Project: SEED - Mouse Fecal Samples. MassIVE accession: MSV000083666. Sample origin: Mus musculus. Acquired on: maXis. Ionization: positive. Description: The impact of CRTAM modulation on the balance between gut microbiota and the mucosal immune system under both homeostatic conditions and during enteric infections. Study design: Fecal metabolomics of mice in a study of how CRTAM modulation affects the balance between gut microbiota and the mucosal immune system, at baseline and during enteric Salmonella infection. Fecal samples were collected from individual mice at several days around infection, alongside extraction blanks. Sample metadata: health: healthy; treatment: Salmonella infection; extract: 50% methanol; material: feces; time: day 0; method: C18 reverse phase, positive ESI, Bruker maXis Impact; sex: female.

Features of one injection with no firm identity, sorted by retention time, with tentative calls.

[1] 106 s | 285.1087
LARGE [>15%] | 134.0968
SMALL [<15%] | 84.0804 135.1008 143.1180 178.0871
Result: Tentative formulas, best first: C12H17N2O6+ (83% of fragment height). Top candidate: [M+H]+ of C12H16N2O6. Assuming C12H17N2O6+: fragment formulas: 178.0871 C10H12NO2+, 134.0968 C9H12N+, 84.0804 C5H10N+. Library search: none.

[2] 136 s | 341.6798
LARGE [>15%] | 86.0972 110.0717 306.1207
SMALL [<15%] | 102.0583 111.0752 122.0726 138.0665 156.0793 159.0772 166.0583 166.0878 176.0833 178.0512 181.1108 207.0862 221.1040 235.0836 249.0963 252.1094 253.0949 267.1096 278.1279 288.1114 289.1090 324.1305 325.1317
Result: Small ions: 110.0717 C5H8N3+, 86.0972 C5H12N+. Often a marker: 110.0717 (histidine immonium), 86.0972 (leucine or isoleucine immonium); isomers are possible. No formula scored well. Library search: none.

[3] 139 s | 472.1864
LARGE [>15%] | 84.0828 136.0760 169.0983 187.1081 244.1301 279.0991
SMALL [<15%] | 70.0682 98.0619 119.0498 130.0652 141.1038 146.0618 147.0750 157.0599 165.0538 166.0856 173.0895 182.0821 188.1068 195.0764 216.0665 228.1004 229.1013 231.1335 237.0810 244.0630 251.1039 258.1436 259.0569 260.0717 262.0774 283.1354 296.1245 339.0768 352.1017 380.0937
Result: Small ions: 130.0652 C9H8N+. No formula scored well. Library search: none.

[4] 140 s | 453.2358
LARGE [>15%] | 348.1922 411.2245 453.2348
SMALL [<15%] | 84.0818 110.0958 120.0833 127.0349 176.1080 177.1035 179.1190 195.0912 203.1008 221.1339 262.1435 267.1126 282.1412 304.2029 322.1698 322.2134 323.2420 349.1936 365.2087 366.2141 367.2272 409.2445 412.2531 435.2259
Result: Ion formula probably C21H33N4O7+. A better scan would help confirm this. Confidence 0.72.
Peak formulas, by exact mass: 453.2348: C21H33N4O7+ (precursor); 435.2259: C21H31N4O6+ (loss of H2O); 411.2245: C19H31N4O6+ (loss of C2H2O); 409.2445: C20H33N4O5+ (loss of CO2); 365.2087: C19H29N2O5+ (loss of C2H4N2O2); 348.1922: C18H26N3O4+ (loss of C3H7NO3); 322.2134: C17H28N3O3+ (loss of C4H5NO4); 304.2029: C17H26N3O2+ (loss of C4H7NO5); 221.1339: C17H17+; 179.1190: C10H15N2O+; 177.1035: C10H13N2O+; 176.1080: C11H14NO+; 84.0818: C5H10N+

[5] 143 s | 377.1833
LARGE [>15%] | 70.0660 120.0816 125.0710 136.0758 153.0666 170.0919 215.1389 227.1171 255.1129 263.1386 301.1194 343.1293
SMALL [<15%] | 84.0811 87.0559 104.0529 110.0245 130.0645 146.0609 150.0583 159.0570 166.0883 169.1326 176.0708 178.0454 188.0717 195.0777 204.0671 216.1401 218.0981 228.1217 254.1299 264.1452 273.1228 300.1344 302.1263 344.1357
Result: Tentatively Asn-Pro-Phe, NC(=O)CC(N)C(=O)N1CCCC1C(=O)NC(Cc1ccccc1)C(=O)O or a related isomer (C18H24N4O5, [M+H]+). Confidence 0.67.
Peak formulas, by exact mass: 302.1263: C16H18N2O4+•; 301.1194: C16H17N2O4+ (loss of C2H8N2O); 300.1344: C16H18N3O3+ (loss of C2H7NO2); 255.1129: C15H15N2O2+ (loss of C3H10N2O3); 254.1299: C15H16N3O+ (loss of C3H9NO4); 227.1171: C11H17NO4+•; 218.0981: C16H12N+ (loss of C2H13N3O5); 215.1389: C10H19N2O3+ (loss of C8H6N2O2); 204.0671: C11H10NO3+ (loss of C7H15N3O2); 195.0777: C9H11N2O3+ (loss of C9H14N2O2); 188.0717: C11H10NO2+ (loss of C7H15N3O3); 176.0708: C10H10NO2+; 159.0570: C9H7N2O+; 153.0666: C7H9N2O2+; 146.0609: C9H8NO+; 136.0758: C8H10NO+; 125.0710: C6H9N2O+; 120.0816: C8H10N+; 110.0245: C5H4NO2+; 87.0559: C3H7N2O+; 84.0811: C5H10N+; 70.0660: C4H8N+
Structure candidates for C18H24N4O5 [M+H]+, most likely first: 0.67 Asn-Pro-Phe, NC(=O)CC(N)C(=O)N1CCCC1C(=O)NC(Cc1ccccc1)C(=O)O; 0.33 none of these

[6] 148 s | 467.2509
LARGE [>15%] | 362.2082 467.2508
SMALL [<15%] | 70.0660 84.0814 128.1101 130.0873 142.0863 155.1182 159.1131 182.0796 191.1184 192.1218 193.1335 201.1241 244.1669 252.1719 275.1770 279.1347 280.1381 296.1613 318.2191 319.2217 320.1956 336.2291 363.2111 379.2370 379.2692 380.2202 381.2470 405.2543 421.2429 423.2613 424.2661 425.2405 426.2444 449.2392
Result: Ion formula probably C22H35N4O7+. Confidence 0.85.
Peak formulas, by exact mass: 467.2508: C22H35N4O7+ (precursor); 449.2392: C22H33N4O6+ (loss of H2O); 425.2405: C20H33N4O6+ (loss of C2H2O); 423.2613: C21H35N4O5+ (loss of CO2); 380.2202: C19H30N3O5+ (loss of C3H5NO2); 362.2082: C19H28N3O4+ (loss of C3H7NO3); 336.2291: C18H30N3O3+ (loss of C4H5NO4); 318.2191: C18H28N3O2+ (loss of C4H7NO5); 296.1613: C14H22N3O4+ (loss of C8H13NO3); 279.1347: C14H19N2O4+ (loss of C8H16N2O3); 275.1770: C16H23N2O2+ (loss of C6H12N2O5); 252.1719: C13H22N3O2+; 244.1669: C11H22N3O3+; 201.1241: C9H17N2O3+; 193.1335: C11H17N2O+; 191.1184: C11H15N2O+; 159.1131: C7H15N2O2+; 155.1182: C8H15N2O+; 142.0863: C7H12NO2+; 130.0873: C6H12NO2+; 84.0814: C5H10N+; 70.0660: C4H8N+

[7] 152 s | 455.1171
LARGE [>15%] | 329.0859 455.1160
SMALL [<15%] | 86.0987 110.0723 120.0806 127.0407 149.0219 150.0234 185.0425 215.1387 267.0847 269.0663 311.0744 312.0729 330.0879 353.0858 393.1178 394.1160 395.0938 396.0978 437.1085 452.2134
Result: Tentatively Licoagroside B, Cc1occc(=O)c1OC1OC(COC(=O)CC(C)(O)CC(=O)O)C(O)C(O)C1O or a related isomer (C18H24O12, [M+Na]+). Class: Saccharolipids. Confidence 0.69.
Peak formulas, by exact mass: 455.1160: C18H24NaO12+ (precursor); 437.1085: C18H22NaO11+ (loss of H2O); 393.1178: C17H22NaO9+ (loss of CH2O3); 353.0858: C14H18NaO9+ (loss of C4H6O3); 329.0859: C12H18NaO9+ (loss of C6H6O3); 311.0744: C12H16NaO8+ (loss of C6H8O4); 269.0663: C12H13O7+ (loss of C6H11NaO5); 267.0847: C11H16NaO6+ (loss of C7H8O6); 185.0425: C6H10NaO5+; 149.0219: C6H6NaO3+
Structure candidates for C18H24O12 [M+Na]+, most likely first: 0.69 Licoagroside B, Cc1occc(=O)c1OC1OC(COC(=O)CC(C)(O)CC(=O)O)C(O)C(O)C1O; 0.31 none of these

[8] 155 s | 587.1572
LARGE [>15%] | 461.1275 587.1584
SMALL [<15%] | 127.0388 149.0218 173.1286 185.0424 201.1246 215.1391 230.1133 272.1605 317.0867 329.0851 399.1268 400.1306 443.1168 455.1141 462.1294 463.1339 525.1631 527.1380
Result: Tentatively Cc1occc(=O)c1OC1OC(COC(=O)CC(C)(O)CC(=O)O)C(O)C(O)C1OC1OCC(O)(CO)C1O or a related isomer (C23H32O16, [M+Na]+). Confidence 0.65.
Peak formulas, by exact mass: 587.1584: C23H32NaO16+ (precursor); 527.1380: C21H28NaO14+ (loss of C2H4O2); 461.1275: C17H26NaO13+ (loss of C6H6O3); 443.1168: C17H24NaO12+ (loss of C6H8O4); 399.1268: C16H24NaO10+ (loss of C7H8O6); 329.0851: C12H18NaO9+; 185.0424: C6H10NaO5+; 149.0218: C6H6NaO3+; 127.0388: C6H7O3+
Structure candidates for C23H32O16 [M+Na]+, most likely first: 0.65 Cc1occc(=O)c1OC1OC(COC(=O)CC(C)(O)CC(=O)O)C(O)C(O)C1OC1OCC(O)(CO)C1O; 0.35 none of these

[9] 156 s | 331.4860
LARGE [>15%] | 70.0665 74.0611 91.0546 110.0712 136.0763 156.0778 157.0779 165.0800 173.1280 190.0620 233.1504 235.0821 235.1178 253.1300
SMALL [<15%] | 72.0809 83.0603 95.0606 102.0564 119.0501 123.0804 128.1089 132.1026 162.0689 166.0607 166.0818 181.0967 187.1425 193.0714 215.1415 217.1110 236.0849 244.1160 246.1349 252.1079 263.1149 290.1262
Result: Small ions: 110.0712 C5H8N3+, 95.0606 C5H7N2+, 91.0546 C7H7+, 83.0603 C4H7N2+, 74.0611 C3H8NO+, 72.0809 C4H10N+. Often a marker: 110.0712 (histidine immonium), 91.0546 (benzyl or tropylium); isomers are possible. No formula scored well. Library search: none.

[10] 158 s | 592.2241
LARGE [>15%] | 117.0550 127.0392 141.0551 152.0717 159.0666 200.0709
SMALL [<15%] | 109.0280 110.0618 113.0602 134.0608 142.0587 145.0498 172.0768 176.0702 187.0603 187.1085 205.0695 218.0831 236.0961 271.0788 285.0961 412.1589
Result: Small ions: 152.0717 C8H10NO2+, 141.0551 C7H9O3+, 117.0550 C5H9O3+, 113.0602 C6H9O2+. No formula scored well. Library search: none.

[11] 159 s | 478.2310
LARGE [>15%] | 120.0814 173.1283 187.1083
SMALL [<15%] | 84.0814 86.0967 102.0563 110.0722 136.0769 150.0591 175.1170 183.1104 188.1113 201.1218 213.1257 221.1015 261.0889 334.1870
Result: Ion formula probably C22H32N5O7+. Confidence 0.80.
Peak formulas, by exact mass: 334.1870: C15H28NO7+ (loss of C7H4N4); 261.0889: C13H13N2O4+; 187.1083: C8H15N2O3+; 183.1104: C4H15N4O4+; 136.0769: C8H10NO+; 120.0814: C8H10N+; 110.0722: C5H8N3+; 102.0563: C4H8NO2+; 86.0967: C5H12N+; 84.0814: C5H10N+
Structure candidates for C22H31N5O7 [M+H]+, most likely first: 0.11 CC(NC(=O)C1CCCN1C(=O)C(CO)NC(=O)CNC(=O)C(N)Cc1ccccc1)C(=O)O (in silico); 0.03 CC(NC(=O)C1CCCN1C(=O)C(Cc1ccc(O)cc1)NC(=O)C(N)CCC(N)=O)C(=O)O (in silico); 0.03 CC(NC(=O)C1CCCN1C(=O)C(CCC(N)=O)NC(=O)C(N)Cc1ccc(O)cc1)C(=O)O (in silico); 0.83 none of these

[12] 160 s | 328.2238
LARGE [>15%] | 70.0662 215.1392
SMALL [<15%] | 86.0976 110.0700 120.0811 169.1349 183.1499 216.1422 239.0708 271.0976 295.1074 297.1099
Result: Tentatively Ile-Pro-Val, CCC(C)C(N)C(=O)N1CCCC1C(=O)NC(C(=O)O)C(C)C or a related isomer (C16H29N3O4, [M+H]+). Confidence 0.52.
Peak formulas, by exact mass: 215.1392: C10H19N2O3+ (loss of C6H11NO); 183.1499: C10H19N2O+ (loss of C6H11NO3); 169.1349: C9H17N2O+ (loss of C7H13NO3); 120.0811: C8H10N+; 86.0976: C5H12N+; 70.0662: C4H8N+
Structure candidates for C16H29N3O4 [M+H]+, most likely first: 0.27 Leu-Pro-Val, CC(C)CC(N)C(=O)N1CCCC1C(=O)NC(C(=O)O)C(C)C; 0.23 Ile-Pro-Val, CCC(C)C(N)C(=O)N1CCCC1C(=O)NC(C(=O)O)C(C)C; 0.50 none of these

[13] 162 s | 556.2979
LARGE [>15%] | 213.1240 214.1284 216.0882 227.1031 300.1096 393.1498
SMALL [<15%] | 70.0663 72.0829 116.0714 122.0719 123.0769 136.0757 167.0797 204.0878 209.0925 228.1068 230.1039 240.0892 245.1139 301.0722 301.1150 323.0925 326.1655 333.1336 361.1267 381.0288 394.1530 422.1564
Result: Ion C25H42N5O9+, likely [M+H]+ of C25H41N5O9; structure open. A better scan would help confirm this. Confidence 0.92.
Peak formulas, by exact mass: 393.1498: C13H23N5O9+•; 361.1267: C14H21N2O9+ (loss of C11H21N3); 245.1139: C10H17N2O5+; 240.0892: C12H10N5O+; 227.1031: C10H15N2O4+; 213.1240: C10H17N2O3+; 209.0925: C10H13N2O3+; 204.0878: C8H14NO5+; 136.0757: C8H10NO+; 122.0719: C6H8N3+; 116.0714: C5H10NO2+; 70.0663: C4H8N+
Structure candidates for C25H41N5O9 [M+H]+, most likely first: 0.19 CC(=O)NC(C(=O)NC(C(=O)NC(C(=O)N1CCCC1C(=O)N1CCCC1C(=O)O)C(C)C)C(C)O)C(C)O (in silico); 0.81 none of these

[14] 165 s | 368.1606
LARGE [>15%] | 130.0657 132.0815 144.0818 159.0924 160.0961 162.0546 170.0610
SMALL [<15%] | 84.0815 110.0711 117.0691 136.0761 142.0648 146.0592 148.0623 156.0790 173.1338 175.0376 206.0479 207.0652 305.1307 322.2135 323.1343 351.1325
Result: Tentatively Tryptophyltyrosine, NC(Cc1c[nH]c2ccccc12)C(=O)NC(Cc1ccc(O)cc1)C(=O)O or a related isomer (C20H21N3O4, [M+H]+). Confidence 0.67.
Peak formulas, by exact mass: 305.1307: C19H17N2O2+ (loss of CH5NO2); 207.0652: C11H11O4+ (loss of C9H11N3); 173.1338: C13H17+ (loss of C7H5N3O4); 170.0610: C11H8NO+ (loss of C9H14N2O3); 159.0924: C10H11N2+; 144.0818: C10H10N+; 142.0648: C10H8N+; 136.0761: C8H10NO+; 132.0815: C9H10N+; 130.0657: C9H8N+; 110.0711: C5H8N3+; 84.0815: C5H10N+
Structure candidates for C20H21N3O4 [M+H]+, most likely first: 0.67 Tryptophyltyrosine, NC(Cc1c[nH]c2ccccc12)C(=O)NC(Cc1ccc(O)cc1)C(=O)O; 0.04 YW dipeptide, NC(Cc1ccc(O)cc1)C(=O)NC(Cc1c[nH]c2ccccc12)C(=O)O; 0.29 none of these

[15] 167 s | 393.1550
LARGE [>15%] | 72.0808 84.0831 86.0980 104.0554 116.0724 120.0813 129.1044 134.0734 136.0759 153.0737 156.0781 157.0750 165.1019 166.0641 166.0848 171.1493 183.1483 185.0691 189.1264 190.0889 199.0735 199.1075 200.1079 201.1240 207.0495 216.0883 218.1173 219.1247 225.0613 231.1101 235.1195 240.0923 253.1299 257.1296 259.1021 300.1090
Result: Small ions: 120.0813 C8H10N+, 72.0808 C4H10N+. Often a marker: 120.0813 (phenylalanine immonium); isomers are possible. No formula scored well. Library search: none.

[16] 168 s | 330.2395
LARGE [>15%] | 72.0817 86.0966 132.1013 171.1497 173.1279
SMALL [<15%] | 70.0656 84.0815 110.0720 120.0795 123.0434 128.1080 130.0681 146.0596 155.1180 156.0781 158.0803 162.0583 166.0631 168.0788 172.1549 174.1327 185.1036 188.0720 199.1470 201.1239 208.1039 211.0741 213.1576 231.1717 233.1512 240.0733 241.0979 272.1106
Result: Ion C16H32N3O4+, likely [M+H]+ of C16H31N3O4; structure open. Confidence 0.92.
Peak formulas, by exact mass: 233.1512: C10H21N2O4+ (loss of C6H11N); 231.1717: C11H23N2O3+ (loss of C5H9NO); 201.1239: C9H17N2O3+ (loss of C7H15NO); 171.1497: C9H19N2O+ (loss of C7H13NO3); 156.0781: C6H10N3O2+ (loss of C10H22O2); 155.1180: C8H15N2O+ (loss of C8H17NO3); 128.1080: C7H14NO+; 110.0720: C5H8N3+; 86.0966: C5H12N+; 84.0815: C5H10N+; 72.0817: C4H10N+; 70.0656: C4H8N+
Structure candidates for C16H31N3O4 [M+H]+, most likely first: 0.29 Val-Val-Leu, CC(C)CC(NC(=O)C(NC(=O)C(N)C(C)C)C(C)C)C(=O)O; 0.18 Val-Val-Ile, CCC(C)C(NC(=O)C(NC(=O)C(N)C(C)C)C(C)C)C(=O)O; 0.53 none of these
